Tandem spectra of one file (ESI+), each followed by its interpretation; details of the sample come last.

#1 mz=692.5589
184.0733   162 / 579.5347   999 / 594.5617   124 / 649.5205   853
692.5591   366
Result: Likely inorganic or metal-containing ion. RT = 6.3 min

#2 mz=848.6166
184.0736   262 "C5H15NO4P+" / 651.5374   25 / 836.6194   490 / 848.6189   999 "C49H87NO8P+ (precursor)"
Result: Ion formula probably C49H87NO8P+. RT = 6.9 min

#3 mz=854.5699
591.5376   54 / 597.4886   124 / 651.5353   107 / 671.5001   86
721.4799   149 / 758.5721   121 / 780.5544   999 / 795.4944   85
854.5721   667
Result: Ion formula probably C50H81NO8P+. This scan alone may not settle the call. RT = 6.2 min

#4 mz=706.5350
266.2841   46 "C18H36N+" / 279.2681   45 "C19H35O+" / 313.2733   313 "C19H37O3+" / 339.2896   856 "C21H39O3+"
364.2615   293 / 390.2769   113 "C20H41NO4P+" / 561.5248   243 "C37H69O3+" / 565.5466   51
702.5461   999
Result: Ion formula probably C38H77NO8P+. This scan alone may not settle the call. RT = 7.1 min

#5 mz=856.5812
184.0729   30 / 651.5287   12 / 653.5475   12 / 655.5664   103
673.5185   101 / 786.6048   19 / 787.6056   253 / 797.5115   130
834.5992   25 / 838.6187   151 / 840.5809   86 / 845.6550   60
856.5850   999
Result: The ion is C48H84NNaO8P+. RT = 6.7 min

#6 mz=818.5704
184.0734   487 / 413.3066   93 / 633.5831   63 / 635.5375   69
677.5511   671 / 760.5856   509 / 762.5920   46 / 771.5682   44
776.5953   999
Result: Ion formula probably C47H81NO8P+. RT = 6.9 min

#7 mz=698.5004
119.0855   255 "C9H11+" / 681.4731   999 "C42H65O7+ (NH3 lost)" / 698.4999   438 "C42H68NO7+ (precursor)"
Result: Ion formula probably C42H68NO7+. RT = 6.1 min.
Candidates for C42H64O7 [M+NH4]+, with the chance of each: CCCCCCCCCCCCCCCCCC(=O)OCC(O)C1OC(c2ccc(C)c(C)c2)OC2COC(c3ccc(C)c(C)c3)OC21 14%; other 86%

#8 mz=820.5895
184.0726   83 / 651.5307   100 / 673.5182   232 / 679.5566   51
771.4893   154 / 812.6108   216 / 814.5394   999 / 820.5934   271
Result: Ion formula probably C47H83NO8P+. This scan alone may not settle the call. Some main peaks are unassigned, so the spectrum may be mixed. RT = 6.8 min

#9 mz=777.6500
184.0729   345 "C5H15NO4P+" / 387.2897   24 / 388.2932   33 / 577.5233   26
604.5419   17 "C35H75NO4P+" / 611.5420   218 "C41H71O3+" / 627.5366   235 / 636.5385   51
718.5762   58 "C40H81NO7P+ (C3H9N lost)" / 719.5787   77 / 745.6157   57 "C42H86N2O6P+ (CH4O lost)" / 752.5624   236
768.5654   230 / 777.6459   999 "C43H90N2O7P+ (precursor)"
Result: A weak lead: SM 38:0;O3, C43H89N2O7P, [M+H]+. RT = 6.8 min

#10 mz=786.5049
184.0734   999 / 185.0761   160 / 186.0774   61 / 645.4841   114 "C41H66NaO4+"
743.4642   75 "C41H69NaO8P+ (C2H5N lost)" / 784.5897   919
Result: Ion formula probably C43H74NNaO8P+. This scan alone may not settle the call. RT = 6.2 min

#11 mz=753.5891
266.2852   73 "C18H36N+" / 279.2685   56 "C19H35O+" / 364.2610   315 / 385.2743   999
478.3305   49 / 607.5084   190 / 694.5138   46 "C38H74NNaO6P+ (C3H9N lost)" / 748.5271   609
753.5852   215 "C41H83N2NaO6P+ (precursor)"
Result: A weak lead: SM 36:1;O2, C41H83N2O6P, [M+Na]+. RT = 6.4 min

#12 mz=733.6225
184.0734   420 "C5H15NO4P+" / 585.5259   907 / 726.5450   678 / 733.6229   999 "C41H86N2O6P+ (precursor)"
Result: Ion C41H86N2O6P+, likely [M+H]+ of C41H85N2O6P; structure open. RT = 6.7 min

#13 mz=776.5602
294.3159   111 "C20H40N+" / 307.3008   153 "C21H39O+" / 354.2809   50 "C24H36NO+" / 385.2740   999
392.2923   906 / 466.3313   83 / 508.2839   269 "C27H43NO6P+" / 635.5404   827 "C43H71O3+"
758.5519   183 "C45H77NO6P+ (H2O lost)" / 774.0879   67 / 776.5609   925 "C45H79NO7P+ (precursor)"
Result: A weak lead: PE O-40:7, C45H78NO7P, [M+H]+. RT = 7.1 min

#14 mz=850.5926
184.0725   221 "C5H15NO4P+" / 746.5720   999 / 792.5915   253 / 850.6014   200 "C48H85NO9P+ (precursor)"
Result: Ion formula probably C48H85NO9P+. RT = 6.4 min

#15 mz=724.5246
219.1725   27 "C15H23O+" / 337.2736   57 "C21H37O3+" / 363.2863   30 "C23H39O3+" / 388.2597   28 "C20H39NO4P+"
413.2654   301 "C19H42O7P+" / 583.5083   575 "C39H67O3+" / 724.5262   999 "C41H75NO7P+ (precursor)"
Result: Ion formula probably C41H75NO7P+. RT = 6.4 min

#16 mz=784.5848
146.9814   20 / 294.3163   40 "C20H40N+" / 307.3011   33 "C21H39O+" / 385.2747   350 "C25H37O3+"
392.2938   132 / 579.5319   28 "C37H71O4+" / 601.5178   66 "C39H69O4+" / 635.5415   54
725.5087   118 "C41H74O8P+ (C3H9N lost)" / 776.5580   36 / 784.5818   999 "C44H83NO8P+ (precursor)"
Result: Likely the lipid PC 36:3 (C44H82NO8P, [M+H]+). This scan alone may not settle the call. RT = 7.1 min

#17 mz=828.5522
184.0735   27 / 185.0763   11 / 186.0778   7 / 623.5041   17
645.4858   170 / 769.4789   184 "C43H71NaO8P+ (C3H9N lost)" / 809.5814   134 / 825.9117   8
828.5511   999 "C46H80NNaO8P+ (precursor)"
Result: Ion C46H80NNaO8P+, likely [M+Na]+ of C46H80NO8P; structure open. RT = 6.0 min

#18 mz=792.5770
184.0727   155 "C5H15NO4P+" / 603.5345   399 "C39H71O4+" / 623.5042   924 / 733.5579   41
734.5579   300 / 764.5466   999 "C40H79NO10P+ (C2H4 lost)" / 775.5529   42 "C42H80O10P+ (NH3 lost)"
Result: Ion formula probably C42H83NO10P+. RT = 6.1 min

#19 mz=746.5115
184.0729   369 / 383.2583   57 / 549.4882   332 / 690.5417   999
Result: Ion formula probably C43H73NO7P+. This ion alone may not settle the call. RT = 6.2 min

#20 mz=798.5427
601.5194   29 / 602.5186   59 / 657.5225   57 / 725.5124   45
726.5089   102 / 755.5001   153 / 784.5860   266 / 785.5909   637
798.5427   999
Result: Ion formula probably C45H78NNaO7P+. RT = 7.1 min

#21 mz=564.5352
250.2533   72 "C17H32N+" / 262.2532   678 "C18H32N+" / 280.2637   115 "C18H34NO+" / 528.5157   140 "C36H66NO+ (2 H2O lost)"
546.5255   999 "C36H68NO2+ (H2O lost)" / 564.5367   283 "C36H70NO3+ (precursor)"
Result: A weak lead: Cer 36:2;O2, C36H69NO3, [M+H]+. RT = 6.9 min

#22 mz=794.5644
184.0730   111 "C5H15NO4P+" / 549.4895   48 "C35H65O4+" / 571.4703   127 "C37H63O4+" / 605.5375   180
695.4660   154 "C39H68O8P+ (C6H13N lost)" / 733.5577   612 / 754.5397   999 "C42H77NO8P+ (C3H4 lost)" / 794.5672   299 "C45H81NO8P+ (precursor)"
Result: Ion C45H81NO8P+, likely [M+H]+ of C45H80NO8P; structure open. This scan alone may not settle the call. RT = 6.0 min

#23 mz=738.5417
262.2543   54 "C18H32N+" / 361.2741   347 "C23H37O3+" / 378.2775   205 / 546.5232   249 "C36H68NO2+"
597.5242   107 "C40H69O3+" / 622.5895   886 / 738.5441   999 "C42H77NO7P+ (precursor)"
Result: The ion is C42H77NO7P+. RT = 7.0 min

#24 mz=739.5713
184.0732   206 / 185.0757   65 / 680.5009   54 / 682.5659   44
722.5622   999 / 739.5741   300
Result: Ion formula probably C40H81N2NaO6P+. Some main peaks are unassigned, so the spectrum may be mixed. RT = 6.1 min

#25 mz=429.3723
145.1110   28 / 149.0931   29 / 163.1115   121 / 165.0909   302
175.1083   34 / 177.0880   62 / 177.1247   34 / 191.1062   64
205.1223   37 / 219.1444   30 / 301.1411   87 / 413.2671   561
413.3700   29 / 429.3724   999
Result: The ion is C29H49O2+. This scan alone may not settle the call. RT = 6.9 min

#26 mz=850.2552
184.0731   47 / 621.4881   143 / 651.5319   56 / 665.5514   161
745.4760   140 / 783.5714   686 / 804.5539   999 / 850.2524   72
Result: Likely siloxane background ion. This scan alone may not settle the call. RT = 6.2 min

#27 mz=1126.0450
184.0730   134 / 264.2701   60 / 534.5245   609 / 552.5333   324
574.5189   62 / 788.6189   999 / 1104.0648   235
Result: Ion formula probably C70H138N2NaO6+. This ion alone may not settle the call. Some main peaks are unassigned, so the spectrum may be mixed. RT = 7.1 min

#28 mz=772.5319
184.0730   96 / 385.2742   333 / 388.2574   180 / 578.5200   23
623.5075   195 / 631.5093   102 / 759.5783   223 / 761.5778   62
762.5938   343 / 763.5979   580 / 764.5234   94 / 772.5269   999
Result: Ion formula probably C45H75NO7P+. RT = 6.2 min

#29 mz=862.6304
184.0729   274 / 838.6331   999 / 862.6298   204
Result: Ion formula probably C50H89NO8P+. RT = 7.1 min

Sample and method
Run details: method: QTOF positive mode; run type: pooled QC
Title: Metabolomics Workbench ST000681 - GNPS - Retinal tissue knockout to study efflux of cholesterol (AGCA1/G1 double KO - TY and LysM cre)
Keywords: Metabolomics Workbench, ST000681, MS analysis
